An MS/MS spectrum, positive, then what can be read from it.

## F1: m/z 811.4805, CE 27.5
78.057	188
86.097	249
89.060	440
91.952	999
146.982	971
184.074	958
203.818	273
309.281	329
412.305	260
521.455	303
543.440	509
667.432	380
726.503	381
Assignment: Small ions: 89.060 C4H9O2+, 86.097 C5H12N+. Often a marker: 89.060 (polyethylene glycol unit); isomers are possible. The spectrum may be mixed. tR 433 s.

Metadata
Sample origin: Mus musculus
Instrument: Thermo Q Exactive Orbitrap
Study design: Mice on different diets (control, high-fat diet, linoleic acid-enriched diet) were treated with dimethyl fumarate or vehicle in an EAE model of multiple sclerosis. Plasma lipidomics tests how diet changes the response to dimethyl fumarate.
Run details: material: blood plasma; medium: linoleic acid-enriched diet; treatment: vehicle; diet: LA; chromatography: Reversed phase; Thermo Acclaim C30 (150 x 2.1mm,3um)
Project: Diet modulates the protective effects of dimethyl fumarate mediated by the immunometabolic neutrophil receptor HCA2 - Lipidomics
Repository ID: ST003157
